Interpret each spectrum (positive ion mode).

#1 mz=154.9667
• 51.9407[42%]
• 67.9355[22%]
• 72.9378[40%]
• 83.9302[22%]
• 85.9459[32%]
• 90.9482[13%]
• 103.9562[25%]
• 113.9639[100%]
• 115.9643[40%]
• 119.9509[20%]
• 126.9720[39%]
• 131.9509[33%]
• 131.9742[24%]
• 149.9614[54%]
Reads as inorganic or metal-containing ion. (p = 0.80). Retention 12 s.

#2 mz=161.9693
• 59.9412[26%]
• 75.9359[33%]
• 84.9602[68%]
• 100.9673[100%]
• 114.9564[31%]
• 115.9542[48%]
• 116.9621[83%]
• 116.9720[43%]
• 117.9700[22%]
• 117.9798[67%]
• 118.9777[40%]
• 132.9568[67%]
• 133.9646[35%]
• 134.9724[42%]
Reads as inorganic or metal-containing ion. (p = 0.80). Retention 13 s.

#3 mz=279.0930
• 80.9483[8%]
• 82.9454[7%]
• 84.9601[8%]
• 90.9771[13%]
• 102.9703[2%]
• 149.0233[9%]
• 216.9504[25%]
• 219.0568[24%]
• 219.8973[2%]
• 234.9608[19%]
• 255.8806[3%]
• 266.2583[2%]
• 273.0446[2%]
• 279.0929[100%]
Tentative composition C18H16OP+. Retention 13 s.

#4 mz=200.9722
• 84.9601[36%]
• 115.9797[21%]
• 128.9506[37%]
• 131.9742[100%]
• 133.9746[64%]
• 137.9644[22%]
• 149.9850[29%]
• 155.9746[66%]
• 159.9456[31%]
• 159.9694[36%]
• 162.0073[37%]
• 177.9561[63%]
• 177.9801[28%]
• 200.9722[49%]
Probably not a sample metabolite as such: iron adduct ion, FeC5H7NO4+. (p = 0.97). Retention 13 s.

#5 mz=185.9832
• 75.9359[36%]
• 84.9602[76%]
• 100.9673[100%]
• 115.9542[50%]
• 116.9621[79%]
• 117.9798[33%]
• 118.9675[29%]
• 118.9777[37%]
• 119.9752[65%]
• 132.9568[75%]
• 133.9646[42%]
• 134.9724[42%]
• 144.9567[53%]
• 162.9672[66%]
Reads as inorganic or metal-containing ion. (p = 0.80). Retention 13 s.

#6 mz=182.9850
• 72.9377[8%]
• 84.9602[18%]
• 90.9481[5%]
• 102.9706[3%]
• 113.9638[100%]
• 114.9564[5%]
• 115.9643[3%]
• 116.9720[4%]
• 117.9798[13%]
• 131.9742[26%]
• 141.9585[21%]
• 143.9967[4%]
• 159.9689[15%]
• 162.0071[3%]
Reads as inorganic or metal-containing ion. (p = 0.80). Retention 14 s.

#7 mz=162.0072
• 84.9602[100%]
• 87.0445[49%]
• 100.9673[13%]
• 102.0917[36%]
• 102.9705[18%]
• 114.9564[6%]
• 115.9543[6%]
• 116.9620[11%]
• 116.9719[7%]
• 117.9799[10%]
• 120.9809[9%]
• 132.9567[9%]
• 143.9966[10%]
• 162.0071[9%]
Reads as inorganic or metal-containing ion. (p = 0.80). Retention 14 s.

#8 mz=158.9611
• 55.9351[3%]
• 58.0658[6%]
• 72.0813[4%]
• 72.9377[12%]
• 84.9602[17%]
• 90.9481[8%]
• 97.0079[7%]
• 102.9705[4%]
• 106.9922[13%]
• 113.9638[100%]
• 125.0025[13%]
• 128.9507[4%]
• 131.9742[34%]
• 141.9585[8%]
Reads as inorganic or metal-containing ion. (p = 0.80). Retention 15 s.

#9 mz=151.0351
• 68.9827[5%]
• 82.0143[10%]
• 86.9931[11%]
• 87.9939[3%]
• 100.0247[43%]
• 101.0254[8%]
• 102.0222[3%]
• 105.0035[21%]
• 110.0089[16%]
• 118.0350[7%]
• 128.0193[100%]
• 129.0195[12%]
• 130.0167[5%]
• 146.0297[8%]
Probably not a sample metabolite as such: magnesium adduct ion, MgC5H7N2O2+. (p = 0.79). Retention 16 s.

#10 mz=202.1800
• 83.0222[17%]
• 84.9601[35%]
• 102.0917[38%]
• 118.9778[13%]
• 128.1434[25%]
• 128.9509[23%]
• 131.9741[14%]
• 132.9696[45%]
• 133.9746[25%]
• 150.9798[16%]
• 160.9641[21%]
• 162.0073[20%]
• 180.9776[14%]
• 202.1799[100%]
Ion C11H24NO2+, likely [M+H]+ of C11H23NO2; structure open. Much of the strong signal is not assigned to this ion. Retention 16 s.

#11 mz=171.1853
• 55.9351[10%]
• 89.0714[7%]
• 100.1124[100%] "C6H14N+ (loss of C4H9N)"
• 101.1158[7%]
• 105.9350[16%]
• 113.1076[12%] "C6H13N2+ (loss of C4H10)"
• 114.9717[8%]
• 123.9454[13%]
• 128.1434[7%] "C8H18N+ (loss of C2H5N)"
• 128.9508[52%]
• 142.1463[45%]
• 146.9612[23%]
• 149.9403[11%]
• 171.1854[11%] "C10H23N2+ precursor"
Ion C10H23N2+, likely [M+H]+ of C10H22N2; structure open. (p = 0.82). Retention 17 s.

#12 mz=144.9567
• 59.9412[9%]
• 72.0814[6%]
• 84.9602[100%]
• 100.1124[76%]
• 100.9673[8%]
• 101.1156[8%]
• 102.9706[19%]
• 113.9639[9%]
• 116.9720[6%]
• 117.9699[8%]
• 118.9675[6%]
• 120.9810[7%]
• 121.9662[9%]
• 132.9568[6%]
Reads as inorganic or metal-containing ion. (p = 0.80). Retention 17 s.

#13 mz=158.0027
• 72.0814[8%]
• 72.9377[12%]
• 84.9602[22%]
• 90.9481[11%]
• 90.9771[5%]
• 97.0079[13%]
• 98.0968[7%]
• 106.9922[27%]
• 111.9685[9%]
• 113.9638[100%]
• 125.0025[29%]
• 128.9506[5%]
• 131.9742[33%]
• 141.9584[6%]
Reads as inorganic or metal-containing ion. (p = 0.80). Retention 17 s.

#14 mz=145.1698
• 59.9412[9%]
• 84.9601[15%]
• 100.1124[100%] "C6H14N+ (loss of C2H7N)"
• 100.9673[9%]
• 101.1158[9%]
• 113.9639[18%]
• 115.9544[7%]
• 116.9621[7%]
• 117.9697[7%]
• 118.9674[9%]
• 121.9663[14%]
• 128.0191[9%]
• 128.9507[7%]
• 132.9568[10%]
Ion C8H21N2+, likely [M+H]+ of C8H20N2; structure open. Class: Organonitrogen compounds. (p = 0.89). Retention 17 s.
Ranked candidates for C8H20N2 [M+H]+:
- N,N'-diethylbutane-1,4-diamine, CCNCCCCNCC 0.30
- other 0.70

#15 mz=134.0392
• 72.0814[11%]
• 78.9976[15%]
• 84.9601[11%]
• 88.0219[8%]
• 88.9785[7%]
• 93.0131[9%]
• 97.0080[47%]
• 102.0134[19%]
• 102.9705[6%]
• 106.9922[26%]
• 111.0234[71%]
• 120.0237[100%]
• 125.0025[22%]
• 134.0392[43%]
Mass differences fit CH4O to 102.0134. Retention 18 s.

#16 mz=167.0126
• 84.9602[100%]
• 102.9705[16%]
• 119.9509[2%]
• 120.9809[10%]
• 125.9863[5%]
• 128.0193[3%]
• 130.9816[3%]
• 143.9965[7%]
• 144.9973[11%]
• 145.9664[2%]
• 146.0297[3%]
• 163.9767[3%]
Reads as inorganic or metal-containing ion. (p = 0.80). Retention 19 s.

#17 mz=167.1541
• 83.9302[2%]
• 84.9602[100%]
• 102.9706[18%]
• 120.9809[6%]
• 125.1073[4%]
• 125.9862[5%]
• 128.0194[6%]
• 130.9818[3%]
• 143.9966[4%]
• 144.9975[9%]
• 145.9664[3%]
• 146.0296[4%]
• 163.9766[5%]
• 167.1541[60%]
Tentative composition C10H19N2+. This spectrum alone may not be enough to confirm it. Much of the strong signal is not assigned to this ion. Retention 19 s.

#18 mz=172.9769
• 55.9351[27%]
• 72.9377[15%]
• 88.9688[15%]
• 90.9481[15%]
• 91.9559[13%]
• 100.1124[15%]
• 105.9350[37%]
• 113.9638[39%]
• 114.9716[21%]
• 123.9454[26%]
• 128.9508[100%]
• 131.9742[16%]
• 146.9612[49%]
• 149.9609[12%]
Reads as inorganic or metal-containing ion. (p = 0.80). Retention 19 s.

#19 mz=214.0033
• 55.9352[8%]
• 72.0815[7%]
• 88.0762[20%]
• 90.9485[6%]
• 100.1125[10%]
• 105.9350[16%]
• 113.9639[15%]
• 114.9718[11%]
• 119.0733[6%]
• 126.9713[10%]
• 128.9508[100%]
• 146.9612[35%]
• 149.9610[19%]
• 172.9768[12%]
Reads as inorganic or metal-containing ion. (p = 0.80). Retention 20 s.

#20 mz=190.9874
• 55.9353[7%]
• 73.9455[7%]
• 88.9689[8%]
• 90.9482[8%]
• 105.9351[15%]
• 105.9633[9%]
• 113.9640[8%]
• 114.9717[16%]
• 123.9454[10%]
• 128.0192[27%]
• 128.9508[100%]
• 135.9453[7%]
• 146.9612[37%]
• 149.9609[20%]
Reads as inorganic or metal-containing ion. (p = 0.80). Retention 21 s.

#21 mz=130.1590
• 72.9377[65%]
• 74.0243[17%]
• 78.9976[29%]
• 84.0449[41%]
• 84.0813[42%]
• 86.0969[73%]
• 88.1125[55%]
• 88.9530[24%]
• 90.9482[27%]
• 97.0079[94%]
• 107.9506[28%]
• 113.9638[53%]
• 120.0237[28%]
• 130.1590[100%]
The ion is C8H20N+. A better scan would help confirm this. Much of the strong signal is not assigned to this ion. Retention 23 s.

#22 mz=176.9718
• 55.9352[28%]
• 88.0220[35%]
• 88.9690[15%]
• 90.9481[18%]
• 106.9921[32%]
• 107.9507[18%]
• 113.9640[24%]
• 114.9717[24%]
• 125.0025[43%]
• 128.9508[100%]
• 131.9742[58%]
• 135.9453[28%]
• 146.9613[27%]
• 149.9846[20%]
Reads as inorganic or metal-containing ion. (p = 0.80). Retention 25 s.

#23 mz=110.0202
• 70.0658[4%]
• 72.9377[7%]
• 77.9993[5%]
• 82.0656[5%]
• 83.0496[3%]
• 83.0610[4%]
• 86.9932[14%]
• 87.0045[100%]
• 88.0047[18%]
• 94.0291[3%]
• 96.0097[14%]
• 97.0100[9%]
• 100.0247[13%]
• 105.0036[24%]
Probably not a sample metabolite as such: magnesium adduct ion, MgC2H4N3O+. (p = 0.91). Retention 29 s.

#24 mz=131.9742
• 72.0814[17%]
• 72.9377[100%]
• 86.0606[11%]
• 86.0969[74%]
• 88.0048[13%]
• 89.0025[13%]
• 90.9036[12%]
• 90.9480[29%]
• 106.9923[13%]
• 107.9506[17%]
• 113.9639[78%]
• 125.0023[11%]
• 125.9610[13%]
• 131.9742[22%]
Probably not a sample metabolite as such: iron adduct ion, FeC2H6NO2+. (p = 0.97). Retention 29 s.

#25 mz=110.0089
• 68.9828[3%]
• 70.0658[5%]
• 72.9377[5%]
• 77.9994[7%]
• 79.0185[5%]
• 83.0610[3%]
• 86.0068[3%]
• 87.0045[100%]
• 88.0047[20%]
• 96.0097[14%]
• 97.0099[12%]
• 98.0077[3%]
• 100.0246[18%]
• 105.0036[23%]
Probably not a sample metabolite as such: magnesium adduct ion, MgC3H4NO2+. (p = 0.94). Retention 30 s.

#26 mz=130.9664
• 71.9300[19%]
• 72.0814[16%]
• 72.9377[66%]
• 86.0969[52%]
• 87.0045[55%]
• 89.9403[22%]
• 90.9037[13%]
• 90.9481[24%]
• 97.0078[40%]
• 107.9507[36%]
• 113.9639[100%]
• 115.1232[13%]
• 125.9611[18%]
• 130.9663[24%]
Probably not a sample metabolite as such: iron adduct ion, FeC2H5NO2+. (p = 0.97). Retention 30 s.

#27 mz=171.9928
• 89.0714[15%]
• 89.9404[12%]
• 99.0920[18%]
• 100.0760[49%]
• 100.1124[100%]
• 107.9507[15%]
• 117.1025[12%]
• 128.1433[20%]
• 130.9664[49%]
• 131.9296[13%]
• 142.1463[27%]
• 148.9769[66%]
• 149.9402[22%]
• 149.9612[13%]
Reads as inorganic or metal-containing ion. (p = 0.80). Retention 33 s.

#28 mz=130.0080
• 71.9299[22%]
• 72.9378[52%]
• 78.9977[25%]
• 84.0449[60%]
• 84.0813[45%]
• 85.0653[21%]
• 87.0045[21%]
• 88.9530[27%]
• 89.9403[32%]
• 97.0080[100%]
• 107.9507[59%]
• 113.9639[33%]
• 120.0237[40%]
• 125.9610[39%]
Not annotated. Retention 34 s.

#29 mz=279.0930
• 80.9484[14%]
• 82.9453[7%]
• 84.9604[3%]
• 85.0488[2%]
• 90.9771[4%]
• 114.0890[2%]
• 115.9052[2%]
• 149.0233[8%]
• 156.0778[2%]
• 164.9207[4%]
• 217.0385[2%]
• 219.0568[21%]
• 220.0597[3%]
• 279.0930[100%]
Tentative composition C18H16OP+. A better scan would help confirm this. Retention 34 s.

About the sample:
Organism: Homo sapiens
Mass spectrometer: Q Exactive
Material: blood plasma
Project: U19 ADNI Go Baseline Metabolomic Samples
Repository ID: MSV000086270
